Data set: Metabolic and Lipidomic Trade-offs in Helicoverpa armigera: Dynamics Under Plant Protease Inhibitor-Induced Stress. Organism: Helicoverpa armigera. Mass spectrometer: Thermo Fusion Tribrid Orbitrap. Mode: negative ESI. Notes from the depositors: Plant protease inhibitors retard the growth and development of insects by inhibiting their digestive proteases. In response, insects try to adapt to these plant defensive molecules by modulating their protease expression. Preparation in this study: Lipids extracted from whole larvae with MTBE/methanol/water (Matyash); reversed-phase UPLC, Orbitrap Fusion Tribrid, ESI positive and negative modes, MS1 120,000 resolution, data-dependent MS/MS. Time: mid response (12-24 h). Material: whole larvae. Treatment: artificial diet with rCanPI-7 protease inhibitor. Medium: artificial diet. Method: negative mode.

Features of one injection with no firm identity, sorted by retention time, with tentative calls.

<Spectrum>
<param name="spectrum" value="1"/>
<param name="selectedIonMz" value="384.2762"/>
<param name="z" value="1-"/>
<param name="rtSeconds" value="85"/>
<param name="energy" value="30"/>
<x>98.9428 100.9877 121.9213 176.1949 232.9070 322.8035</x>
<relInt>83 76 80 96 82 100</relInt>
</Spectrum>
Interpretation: Tentative composition C21H38NO5-. Some main peaks are unassigned, so the spectrum may be mixed.

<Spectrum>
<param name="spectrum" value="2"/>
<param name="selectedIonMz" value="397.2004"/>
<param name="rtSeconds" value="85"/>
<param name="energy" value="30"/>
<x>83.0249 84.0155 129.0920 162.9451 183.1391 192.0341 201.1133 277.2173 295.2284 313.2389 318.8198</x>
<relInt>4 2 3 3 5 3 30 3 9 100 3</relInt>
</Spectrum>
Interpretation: Candidate ion formulas, none certain: C18H34ClO7-, score 0.20.

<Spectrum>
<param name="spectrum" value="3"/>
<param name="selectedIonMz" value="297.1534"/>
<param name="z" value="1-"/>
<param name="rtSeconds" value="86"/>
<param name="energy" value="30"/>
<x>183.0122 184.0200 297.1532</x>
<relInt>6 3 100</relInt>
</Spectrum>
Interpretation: [M-H]- of C16H26O3S; a weak lead is 4-decan-3-ylbenzenesulfonic acid, CCCCCCCC(CC)c1ccc(S(=O)(=O)O)cc1 or something close to it. Class: Benzene and substituted derivatives. (p = 0.51).
Annotated peaks: 297.1532 = precursor; 184.0200 = C8H8O3S-•; 183.0122 = C8H7O3S-
Chance of each structure for C16H26O3S [M-H]-: 18% 4-decan-2-ylbenzenesulfonic acid, CCCCCCCCC(C)c1ccc(S(=O)(=O)O)cc1; 7% 4-decan-3-ylbenzenesulfonic acid, CCCCCCCC(CC)c1ccc(S(=O)(=O)O)cc1; 5% C10-LAS, CCCCCCC(CCC)c1ccc(S(=O)(=O)O)cc1; 3% 4-decan-5-ylbenzenesulfonic acid, CCCCCC(CCCC)c1ccc(S(=O)(=O)O)cc1; 67% not listed

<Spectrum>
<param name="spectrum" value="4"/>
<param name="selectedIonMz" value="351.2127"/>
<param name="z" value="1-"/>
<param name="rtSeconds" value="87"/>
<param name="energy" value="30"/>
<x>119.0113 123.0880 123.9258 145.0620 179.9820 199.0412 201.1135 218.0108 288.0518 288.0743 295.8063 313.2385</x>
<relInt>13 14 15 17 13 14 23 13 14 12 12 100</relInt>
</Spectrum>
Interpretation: Tentative composition C18H34ClO4-. What was isolated is the M+2 isotope of that ion.

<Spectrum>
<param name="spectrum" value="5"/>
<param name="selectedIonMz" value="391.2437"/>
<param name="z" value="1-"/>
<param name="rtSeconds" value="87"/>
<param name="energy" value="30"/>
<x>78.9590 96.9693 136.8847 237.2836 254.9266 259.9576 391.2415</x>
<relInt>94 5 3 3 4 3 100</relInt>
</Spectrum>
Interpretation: Tentative composition C21H32N3O4-. What was isolated is the M+1 isotope of that ion. The spectrum may be mixed.

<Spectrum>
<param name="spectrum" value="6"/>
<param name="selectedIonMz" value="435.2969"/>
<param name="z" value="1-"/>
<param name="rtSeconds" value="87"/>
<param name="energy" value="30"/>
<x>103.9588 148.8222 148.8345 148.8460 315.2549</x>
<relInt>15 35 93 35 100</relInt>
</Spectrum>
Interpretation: Likely the lipid MG 18:0;O2 (C21H42O6, [M+HCOO]-). Some main peaks are unassigned, so the spectrum may be mixed.

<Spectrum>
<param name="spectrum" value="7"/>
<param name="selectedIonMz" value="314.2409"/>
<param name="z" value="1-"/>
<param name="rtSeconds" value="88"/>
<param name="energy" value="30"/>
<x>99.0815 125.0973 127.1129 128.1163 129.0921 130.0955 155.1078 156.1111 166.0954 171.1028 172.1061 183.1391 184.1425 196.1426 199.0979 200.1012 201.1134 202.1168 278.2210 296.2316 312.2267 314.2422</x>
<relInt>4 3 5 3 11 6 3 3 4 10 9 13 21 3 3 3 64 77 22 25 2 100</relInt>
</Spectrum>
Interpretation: Tentative composition C18H33O4-. What was isolated is the M+1 isotope of that ion.

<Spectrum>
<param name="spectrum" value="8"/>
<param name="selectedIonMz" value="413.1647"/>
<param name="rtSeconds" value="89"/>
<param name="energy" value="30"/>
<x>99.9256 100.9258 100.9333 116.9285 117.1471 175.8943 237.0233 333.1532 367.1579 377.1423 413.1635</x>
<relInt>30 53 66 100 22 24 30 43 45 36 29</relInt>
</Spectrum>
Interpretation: Losses from the precursor: 2 H2O to 377.1423, CH2O2 to 367.1579.

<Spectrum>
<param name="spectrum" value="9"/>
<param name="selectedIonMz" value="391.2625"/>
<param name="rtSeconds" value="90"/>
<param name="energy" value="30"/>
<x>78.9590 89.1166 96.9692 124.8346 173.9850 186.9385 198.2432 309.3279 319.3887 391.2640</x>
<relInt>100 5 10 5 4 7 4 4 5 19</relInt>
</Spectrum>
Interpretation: Tentative composition C20H40O5P-. This scan alone may not settle the call. (p = 0.79).
Annotated peaks: 391.2640 = precursor; 96.9692 = H2O4P-; 78.9590 = O3P-

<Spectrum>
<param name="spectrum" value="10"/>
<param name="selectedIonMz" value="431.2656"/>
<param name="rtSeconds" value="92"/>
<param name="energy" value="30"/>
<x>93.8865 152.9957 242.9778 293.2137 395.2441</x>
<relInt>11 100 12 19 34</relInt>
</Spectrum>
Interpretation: Tentative composition C22H39O8-. This ion alone may not settle the call. Some main peaks are unassigned, so the spectrum may be mixed. The spectrum may be mixed.

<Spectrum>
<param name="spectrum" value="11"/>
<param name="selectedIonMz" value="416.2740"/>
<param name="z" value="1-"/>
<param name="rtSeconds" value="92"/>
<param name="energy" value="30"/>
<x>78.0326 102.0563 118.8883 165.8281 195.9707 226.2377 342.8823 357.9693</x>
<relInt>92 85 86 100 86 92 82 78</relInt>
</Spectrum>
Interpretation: Tentative composition C22H39O7-. What was isolated is the M+1 isotope of that ion.

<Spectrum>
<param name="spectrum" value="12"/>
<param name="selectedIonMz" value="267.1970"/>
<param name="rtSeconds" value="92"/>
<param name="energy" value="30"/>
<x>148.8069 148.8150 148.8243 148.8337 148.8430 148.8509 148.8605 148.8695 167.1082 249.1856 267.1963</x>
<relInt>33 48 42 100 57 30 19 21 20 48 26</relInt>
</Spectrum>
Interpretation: Tentative composition C16H27O3-. This ion alone may not settle the call. Some main peaks are unassigned, so the spectrum may be mixed.

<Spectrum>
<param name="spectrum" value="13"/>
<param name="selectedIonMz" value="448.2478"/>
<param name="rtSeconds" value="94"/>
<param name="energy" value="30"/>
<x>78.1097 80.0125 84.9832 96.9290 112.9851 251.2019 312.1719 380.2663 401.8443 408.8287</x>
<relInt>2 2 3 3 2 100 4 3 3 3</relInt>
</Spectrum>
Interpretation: Likely the lipid LPE 16:2 (C21H40NO7P, [M-H]-). (p = 0.71).
Annotated peaks: 251.2019 = C16H27O2-

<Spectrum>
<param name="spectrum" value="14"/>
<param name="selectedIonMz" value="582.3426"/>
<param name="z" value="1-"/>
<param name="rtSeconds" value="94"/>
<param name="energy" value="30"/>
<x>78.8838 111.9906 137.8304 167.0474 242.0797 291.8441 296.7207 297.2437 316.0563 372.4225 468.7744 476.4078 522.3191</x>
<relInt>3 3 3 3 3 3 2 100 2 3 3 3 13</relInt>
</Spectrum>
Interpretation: A weak lead: LPC 18:1;O, C26H52NO8P, [M+HCOO]-. (p = 0.66).
Annotated peaks: 522.3191 = C25H49NO8P-; 297.2437 = C18H33O3-

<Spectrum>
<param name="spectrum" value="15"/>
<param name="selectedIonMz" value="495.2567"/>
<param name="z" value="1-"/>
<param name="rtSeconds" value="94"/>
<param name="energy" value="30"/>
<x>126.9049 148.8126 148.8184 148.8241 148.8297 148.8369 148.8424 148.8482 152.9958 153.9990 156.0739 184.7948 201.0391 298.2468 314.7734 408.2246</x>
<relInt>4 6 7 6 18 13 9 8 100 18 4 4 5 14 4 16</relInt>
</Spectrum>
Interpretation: Composition C22H41NO9P-; not identified further. Class: Glycerophospholipids. What was isolated is the M+1 isotope of that ion. (p = 0.98)
